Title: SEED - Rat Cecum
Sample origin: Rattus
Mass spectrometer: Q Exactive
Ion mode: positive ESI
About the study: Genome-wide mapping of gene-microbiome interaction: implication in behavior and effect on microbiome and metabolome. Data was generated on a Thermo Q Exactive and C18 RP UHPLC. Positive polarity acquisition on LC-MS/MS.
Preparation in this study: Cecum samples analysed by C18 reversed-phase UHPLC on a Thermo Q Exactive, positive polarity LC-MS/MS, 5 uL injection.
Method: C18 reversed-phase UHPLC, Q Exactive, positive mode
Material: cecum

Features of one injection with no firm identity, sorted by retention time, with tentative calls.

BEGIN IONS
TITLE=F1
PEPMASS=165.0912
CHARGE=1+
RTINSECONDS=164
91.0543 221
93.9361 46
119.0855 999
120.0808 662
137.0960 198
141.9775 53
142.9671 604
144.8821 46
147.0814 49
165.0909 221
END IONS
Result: Losses from the precursor: CO to 137.0960, CH2O2 to 119.0855. Small ions: 137.0960 C9H13O+, 120.0808 C8H10N+, 119.0855 C9H11+, 91.0543 C7H7+. Possible markers: 120.0808 (phenylalanine immonium), 91.0543 (benzyl or tropylium).

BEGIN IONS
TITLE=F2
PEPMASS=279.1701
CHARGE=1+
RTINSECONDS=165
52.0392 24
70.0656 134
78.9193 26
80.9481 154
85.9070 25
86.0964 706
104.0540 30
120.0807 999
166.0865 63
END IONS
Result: [M+H]+ of C15H22N2O3; a weak lead is H-Leu-Phe-OH, CC(C)CC(N)C(=O)NC(Cc1ccccc1)C(=O)O or something close to it.
Annotated peaks: m/z 70.0656 C4H8N+; m/z 86.0964 C5H12N+ loss of C10H11NO3; m/z 120.0807 C8H10N+ loss of C7H13NO3; m/z 166.0865 C9H12NO2+ loss of C6H11NO
Ranked candidates for C15H22N2O3 [M+H]+: H-Leu-Phe-OH, CC(C)CC(N)C(=O)NC(Cc1ccccc1)C(=O)O (0.51); H-Ile-Phe, CCC(C)C(N)C(=O)NC(Cc1ccccc1)C(=O)O (0.06); none of these (0.43)

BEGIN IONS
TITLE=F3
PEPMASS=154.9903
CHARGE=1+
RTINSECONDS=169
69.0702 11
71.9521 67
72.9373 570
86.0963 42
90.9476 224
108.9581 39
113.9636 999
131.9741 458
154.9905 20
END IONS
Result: Likely inorganic or metal-containing ion.

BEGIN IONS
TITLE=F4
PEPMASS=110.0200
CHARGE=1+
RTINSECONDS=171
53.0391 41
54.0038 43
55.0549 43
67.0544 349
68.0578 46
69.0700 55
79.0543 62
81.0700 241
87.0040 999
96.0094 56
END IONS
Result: Reads as magnesium adduct ion (MgC2H4N3O+). A better scan would help confirm this.

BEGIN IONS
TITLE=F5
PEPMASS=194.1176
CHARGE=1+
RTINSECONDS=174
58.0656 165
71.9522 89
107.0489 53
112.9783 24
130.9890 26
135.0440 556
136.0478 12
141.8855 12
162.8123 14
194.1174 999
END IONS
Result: Ion C11H16NO2+, likely [M]+ of C11H16NO2; structure open.
Annotated peaks: m/z 58.0656 C3H8N+ loss of C8H8O2; m/z 107.0489 C7H7O+ loss of C4H9NO; m/z 135.0440 C8H7O2+ loss of C3H9N; m/z 194.1174 precursor
Ranked candidates for C11H16NO2 [M]+: (4-carboxyphenyl)methyl-trimethylazanium, C[N+](C)(C)Cc1ccc(C(=O)O)cc1 (0.48); (3-carboxyphenyl)methyl-trimethylazanium, C[N+](C)(C)Cc1cccc(C(=O)O)c1 (0.03); none of these (0.49)

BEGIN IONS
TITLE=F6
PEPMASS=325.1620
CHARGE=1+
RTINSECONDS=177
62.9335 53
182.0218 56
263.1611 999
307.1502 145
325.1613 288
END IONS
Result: Ion formula probably C15H26NaO6+.
Annotated peaks: m/z 263.1611 C14H24NaO3+ loss of CH2O3; m/z 325.1613 precursor

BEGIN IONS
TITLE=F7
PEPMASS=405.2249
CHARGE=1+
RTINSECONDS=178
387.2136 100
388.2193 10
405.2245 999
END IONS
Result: Ion C21H34NaO6+, likely [M+Na]+ of C21H34O6; structure open.
Annotated peaks: m/z 387.2136 C21H32NaO5+ loss of H2O; m/z 405.2245 precursor
Ranked candidates for C21H34O6 [M+Na]+: Sarcostin, CC(O)C1(O)CCC2(O)C3(O)CC=C4CC(O)CCC4(C)C3CC(O)C12C (0.16); CC(O)C1(O)CCC2(O)C3CC=C4CC(O)CCC4(C)C3C(O)C2(O)C1C (0.03); none of these (0.81)

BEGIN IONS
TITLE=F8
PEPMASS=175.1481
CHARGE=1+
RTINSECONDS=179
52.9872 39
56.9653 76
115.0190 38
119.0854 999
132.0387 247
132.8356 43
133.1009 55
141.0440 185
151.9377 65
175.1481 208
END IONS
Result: Composition C13H19+; not identified further. A better scan would help confirm this.
Annotated peaks: m/z 119.0854 C9H11+ loss of C4H8; m/z 133.1009 C10H13+ loss of C3H6; m/z 175.1481 precursor
